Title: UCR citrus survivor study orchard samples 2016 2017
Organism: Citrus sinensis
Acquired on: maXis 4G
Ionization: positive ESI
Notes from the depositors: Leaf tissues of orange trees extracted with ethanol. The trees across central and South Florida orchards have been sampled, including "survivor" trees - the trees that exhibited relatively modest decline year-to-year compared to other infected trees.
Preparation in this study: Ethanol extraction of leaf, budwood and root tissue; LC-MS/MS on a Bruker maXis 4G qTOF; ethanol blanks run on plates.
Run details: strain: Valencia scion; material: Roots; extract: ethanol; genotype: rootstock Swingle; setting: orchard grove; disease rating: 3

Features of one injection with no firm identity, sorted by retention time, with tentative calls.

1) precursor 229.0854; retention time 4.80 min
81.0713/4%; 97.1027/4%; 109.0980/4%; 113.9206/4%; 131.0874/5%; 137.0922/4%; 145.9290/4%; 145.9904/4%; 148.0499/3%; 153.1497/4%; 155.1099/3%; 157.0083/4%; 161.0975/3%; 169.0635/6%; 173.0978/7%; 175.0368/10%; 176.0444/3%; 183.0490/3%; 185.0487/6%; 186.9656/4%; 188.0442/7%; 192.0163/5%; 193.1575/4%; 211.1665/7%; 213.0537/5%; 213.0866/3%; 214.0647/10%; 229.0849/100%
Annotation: Best ion formula, uncertain: C14H13O3+.

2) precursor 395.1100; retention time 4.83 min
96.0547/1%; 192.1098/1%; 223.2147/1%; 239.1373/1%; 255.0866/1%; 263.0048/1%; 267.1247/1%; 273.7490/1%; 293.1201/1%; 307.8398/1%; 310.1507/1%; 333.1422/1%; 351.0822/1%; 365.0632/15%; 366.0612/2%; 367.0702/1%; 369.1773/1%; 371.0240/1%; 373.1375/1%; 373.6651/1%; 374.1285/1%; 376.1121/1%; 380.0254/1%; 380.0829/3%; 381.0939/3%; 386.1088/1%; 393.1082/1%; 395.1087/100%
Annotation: Likely Tangeritin, COc1ccc(-c2cc(=O)c3c(OC)c(OC)c(OC)c(OC)c3o2)cc1 or a close isomer (C20H20O7, [M+Na]+). Likely class: Flavonoids. (p = 0.70).
Candidates for C20H20O7 [M+Na]+, with the chance of each: Tangeritin, COc1ccc(-c2cc(=O)c3c(OC)c(OC)c(OC)c(OC)c3o2)cc1 (0.35); 5,6,7,8-tetramethoxy-2-(2-methoxyphenyl)chromen-4-one, COc1ccccc1-c1cc(=O)c2c(OC)c(OC)c(OC)c(OC)c2o1 (0.05); Sinensetin, COc1ccc(-c2cc(=O)c3c(OC)c(OC)c(OC)cc3o2)cc1OC (0.04); not listed (0.56)
Fragment ions: 255.0866: C12H15O6+; 365.0632: C18H14NaO7+; 381.0939: C19H18NaO7+; 395.1087: C20H20NaO7+ (precursor)

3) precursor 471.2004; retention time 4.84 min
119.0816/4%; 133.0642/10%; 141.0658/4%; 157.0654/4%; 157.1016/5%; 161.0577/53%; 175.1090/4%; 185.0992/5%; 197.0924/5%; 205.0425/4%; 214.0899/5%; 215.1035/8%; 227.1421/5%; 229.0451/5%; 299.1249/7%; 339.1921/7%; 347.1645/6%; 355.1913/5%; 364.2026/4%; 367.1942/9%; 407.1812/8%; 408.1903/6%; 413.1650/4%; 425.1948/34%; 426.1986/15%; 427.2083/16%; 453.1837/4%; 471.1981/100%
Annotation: [M+H]+ of C26H30O8; best candidate, uncertain: Limonin, CC1(C)OC2CC(=O)OCC23C1CC(=O)C1(C)C3CCC2(C)C(c3ccoc3)OC(=O)C3OC321. (p = 0.67).
Candidates for C26H30O8 [M+H]+, with the chance of each: Limonin, CC1(C)OC2CC(=O)OCC23C1CC(=O)C1(C)C3CCC2(C)C(c3ccoc3)OC(=O)C3OC321 (0.67); CC1(O)CC2CC(=O)OCC23C1CC(=O)C1(C)C3CCC2(C)C(c3ccoc3)OC(=O)C3OC321 (0.08); CC1(C)OC2CC(=O)OCC23C1CC(=O)C1(C)C3CCC2(C)C(c3ccco3)OC(=O)C3OC321 (0.06); CC1(C)OC2CC(=O)OCC23C1C(=O)CC1(C)C3CCC2(C)C(c3ccoc3)OC(=O)C3OC321 (0.05); CC1(C)OC2CCC(=O)OC23C1CC(=O)C1(C)C3CCC2(C)C(c3ccoc3)OC(=O)C3OC321 (0.03); not listed (0.11)
Fragment ions: 133.0642: C9H9O+; 161.0577: C10H9O2+; 175.1090: C12H15O+; 215.1035: C14H15O2+; 227.1421: C16H19O+; 299.1249: C18H19O4+; 339.1921: C22H27O3+; 407.1812: C25H27O5+; 425.1948: C25H29O6+; 427.2083: C25H31O6+; 453.1837: C26H29O7+; 471.1981: C26H31O8+ (precursor)

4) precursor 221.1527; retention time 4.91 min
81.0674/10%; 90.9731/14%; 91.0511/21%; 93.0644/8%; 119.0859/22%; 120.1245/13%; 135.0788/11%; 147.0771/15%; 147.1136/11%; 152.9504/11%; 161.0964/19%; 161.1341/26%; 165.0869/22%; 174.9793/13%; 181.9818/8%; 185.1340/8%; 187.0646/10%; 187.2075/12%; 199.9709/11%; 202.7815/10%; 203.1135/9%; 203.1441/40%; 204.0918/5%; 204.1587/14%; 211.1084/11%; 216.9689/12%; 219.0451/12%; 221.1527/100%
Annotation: Best ion formula, uncertain: C14H21O2+. Some main peaks are unassigned, so the spectrum may be mixed.

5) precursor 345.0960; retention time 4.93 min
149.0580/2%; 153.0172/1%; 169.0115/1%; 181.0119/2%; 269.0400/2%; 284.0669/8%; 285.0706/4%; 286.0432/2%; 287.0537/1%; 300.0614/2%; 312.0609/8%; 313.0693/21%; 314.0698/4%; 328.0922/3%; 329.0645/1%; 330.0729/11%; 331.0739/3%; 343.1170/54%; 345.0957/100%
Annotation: Composition C18H17O7+; not identified further.

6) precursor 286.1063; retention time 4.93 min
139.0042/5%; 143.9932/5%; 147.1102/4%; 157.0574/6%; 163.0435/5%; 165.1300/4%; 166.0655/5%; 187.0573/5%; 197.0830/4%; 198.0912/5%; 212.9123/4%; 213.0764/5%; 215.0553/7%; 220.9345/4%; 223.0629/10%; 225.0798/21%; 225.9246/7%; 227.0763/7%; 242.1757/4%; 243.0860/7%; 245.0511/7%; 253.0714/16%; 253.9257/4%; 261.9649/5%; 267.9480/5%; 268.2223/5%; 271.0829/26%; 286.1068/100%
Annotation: Likely formula C16H15NO4 ([M+H]+, ion C16H16NO4+).

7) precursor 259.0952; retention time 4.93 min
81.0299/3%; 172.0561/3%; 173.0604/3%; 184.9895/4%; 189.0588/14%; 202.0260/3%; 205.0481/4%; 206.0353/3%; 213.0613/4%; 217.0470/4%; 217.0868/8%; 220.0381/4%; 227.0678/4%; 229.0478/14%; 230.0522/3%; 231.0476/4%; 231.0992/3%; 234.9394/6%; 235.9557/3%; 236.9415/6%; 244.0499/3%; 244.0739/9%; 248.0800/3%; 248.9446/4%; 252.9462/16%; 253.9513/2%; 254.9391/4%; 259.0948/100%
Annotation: Best ion formula, uncertain: C15H15O4+.

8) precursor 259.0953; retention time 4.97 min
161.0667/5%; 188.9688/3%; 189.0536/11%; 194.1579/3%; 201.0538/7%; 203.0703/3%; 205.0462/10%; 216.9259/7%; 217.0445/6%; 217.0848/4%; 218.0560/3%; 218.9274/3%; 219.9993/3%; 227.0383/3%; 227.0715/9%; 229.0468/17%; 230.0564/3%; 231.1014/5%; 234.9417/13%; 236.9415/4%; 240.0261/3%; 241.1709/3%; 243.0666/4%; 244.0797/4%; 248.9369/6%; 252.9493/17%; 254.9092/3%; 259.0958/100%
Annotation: Best ion formula, uncertain: C15H15O4+.

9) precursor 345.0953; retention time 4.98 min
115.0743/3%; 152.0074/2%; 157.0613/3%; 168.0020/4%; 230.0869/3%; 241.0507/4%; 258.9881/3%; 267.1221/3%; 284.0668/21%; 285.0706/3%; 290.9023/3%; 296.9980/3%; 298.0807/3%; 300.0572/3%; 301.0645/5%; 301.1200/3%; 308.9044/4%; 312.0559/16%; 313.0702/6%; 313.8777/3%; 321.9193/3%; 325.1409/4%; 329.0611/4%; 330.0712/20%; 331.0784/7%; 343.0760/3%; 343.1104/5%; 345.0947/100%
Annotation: Likely formula C18H16O7 ([M+H]+, ion C18H17O7+).

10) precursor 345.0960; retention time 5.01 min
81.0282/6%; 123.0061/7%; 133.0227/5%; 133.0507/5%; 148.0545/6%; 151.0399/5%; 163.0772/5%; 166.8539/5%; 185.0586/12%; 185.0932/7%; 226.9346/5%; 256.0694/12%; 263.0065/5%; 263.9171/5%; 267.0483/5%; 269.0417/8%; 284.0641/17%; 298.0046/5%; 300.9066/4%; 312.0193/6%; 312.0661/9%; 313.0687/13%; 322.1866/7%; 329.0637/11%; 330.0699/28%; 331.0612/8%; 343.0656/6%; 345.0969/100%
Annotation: Composition C18H17O7+; not identified further.

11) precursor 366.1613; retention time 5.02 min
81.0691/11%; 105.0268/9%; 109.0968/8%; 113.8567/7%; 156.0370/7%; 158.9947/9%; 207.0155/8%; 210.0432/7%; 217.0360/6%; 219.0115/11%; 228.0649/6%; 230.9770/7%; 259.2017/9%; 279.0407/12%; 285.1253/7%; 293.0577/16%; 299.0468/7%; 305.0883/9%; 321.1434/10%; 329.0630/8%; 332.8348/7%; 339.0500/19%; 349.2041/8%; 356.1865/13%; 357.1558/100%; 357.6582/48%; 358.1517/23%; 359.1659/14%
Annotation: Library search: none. No formula scored well. Small ions: 81.0691 C6H9+.

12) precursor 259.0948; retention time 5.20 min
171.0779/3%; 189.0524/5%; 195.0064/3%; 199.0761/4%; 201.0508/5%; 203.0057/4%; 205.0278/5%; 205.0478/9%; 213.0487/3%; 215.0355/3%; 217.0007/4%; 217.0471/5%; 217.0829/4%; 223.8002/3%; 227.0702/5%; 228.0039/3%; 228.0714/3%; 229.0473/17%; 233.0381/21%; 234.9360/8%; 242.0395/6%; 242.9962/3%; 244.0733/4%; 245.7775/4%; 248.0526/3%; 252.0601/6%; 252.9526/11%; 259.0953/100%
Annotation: Best ion formula, uncertain: C15H15O4+.

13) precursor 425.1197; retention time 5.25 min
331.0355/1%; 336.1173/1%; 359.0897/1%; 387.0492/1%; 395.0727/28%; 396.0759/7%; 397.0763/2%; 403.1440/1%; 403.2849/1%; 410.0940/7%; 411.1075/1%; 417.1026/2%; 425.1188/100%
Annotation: Likely Nobiletin, COc1ccc(-c2cc(=O)c3c(OC)c(OC)c(OC)c(OC)c3o2)cc1OC (C21H22O8, [M+Na]+). Likely class: Flavonoids. (p = 0.70).
Candidates for C21H22O8 [M+Na]+, with the chance of each: Nobiletin, COc1ccc(-c2cc(=O)c3c(OC)c(OC)c(OC)c(OC)c3o2)cc1OC (0.70); not listed (0.30)
Fragment ions: 395.0727: C19H16NaO8+; 425.1188: C21H22NaO8+ (precursor)

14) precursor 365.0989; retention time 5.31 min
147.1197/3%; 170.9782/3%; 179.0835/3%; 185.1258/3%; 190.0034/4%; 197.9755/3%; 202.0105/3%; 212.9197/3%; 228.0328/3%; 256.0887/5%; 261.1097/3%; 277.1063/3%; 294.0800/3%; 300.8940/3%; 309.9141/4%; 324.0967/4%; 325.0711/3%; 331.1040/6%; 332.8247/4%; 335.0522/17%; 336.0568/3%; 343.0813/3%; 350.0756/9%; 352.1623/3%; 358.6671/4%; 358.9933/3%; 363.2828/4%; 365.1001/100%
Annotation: Best ion formula, uncertain: C19H18NaO6+.

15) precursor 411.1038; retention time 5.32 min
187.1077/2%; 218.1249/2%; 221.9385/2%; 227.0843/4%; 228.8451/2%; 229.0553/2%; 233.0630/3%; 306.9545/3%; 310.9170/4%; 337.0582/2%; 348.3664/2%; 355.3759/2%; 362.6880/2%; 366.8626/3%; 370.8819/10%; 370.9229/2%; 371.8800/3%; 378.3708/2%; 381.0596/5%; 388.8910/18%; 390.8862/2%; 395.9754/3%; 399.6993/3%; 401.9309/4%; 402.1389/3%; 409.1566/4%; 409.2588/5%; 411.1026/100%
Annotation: Best ion formula, uncertain: C20H20NaO8+.

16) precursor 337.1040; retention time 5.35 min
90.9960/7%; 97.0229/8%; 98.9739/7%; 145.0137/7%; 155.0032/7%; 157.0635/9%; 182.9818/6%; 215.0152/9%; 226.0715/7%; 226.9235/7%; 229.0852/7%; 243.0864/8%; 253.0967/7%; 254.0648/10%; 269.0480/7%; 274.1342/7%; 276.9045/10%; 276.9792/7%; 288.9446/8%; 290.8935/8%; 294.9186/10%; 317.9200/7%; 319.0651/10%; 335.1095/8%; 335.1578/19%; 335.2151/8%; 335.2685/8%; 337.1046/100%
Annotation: Composition C18H18NaO5+; not identified further. Another ion of the same compound would help confirm this.

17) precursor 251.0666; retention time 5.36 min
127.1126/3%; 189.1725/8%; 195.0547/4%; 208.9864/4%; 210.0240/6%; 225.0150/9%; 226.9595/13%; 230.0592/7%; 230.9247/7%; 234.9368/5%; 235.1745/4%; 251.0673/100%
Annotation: Best ion formula, uncertain: C14H12NaO3+. A better scan would help confirm this.

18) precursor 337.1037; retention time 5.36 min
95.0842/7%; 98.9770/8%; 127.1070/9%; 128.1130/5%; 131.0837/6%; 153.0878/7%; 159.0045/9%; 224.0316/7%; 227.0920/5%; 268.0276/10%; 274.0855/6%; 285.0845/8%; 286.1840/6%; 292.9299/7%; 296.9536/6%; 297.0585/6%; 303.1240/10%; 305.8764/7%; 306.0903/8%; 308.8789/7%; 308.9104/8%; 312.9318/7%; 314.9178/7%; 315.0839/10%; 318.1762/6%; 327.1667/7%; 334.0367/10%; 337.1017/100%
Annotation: Composition C18H18NaO5+; not identified further. Another ion of the same compound would help confirm this.

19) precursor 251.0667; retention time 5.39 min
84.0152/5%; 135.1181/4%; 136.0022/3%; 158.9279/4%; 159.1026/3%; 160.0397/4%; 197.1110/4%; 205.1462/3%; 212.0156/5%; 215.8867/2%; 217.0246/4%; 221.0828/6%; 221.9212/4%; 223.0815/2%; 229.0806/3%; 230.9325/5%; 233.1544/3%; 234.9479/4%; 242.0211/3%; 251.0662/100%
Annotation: Best ion formula, uncertain: C14H12NaO3+. A better scan would help confirm this.
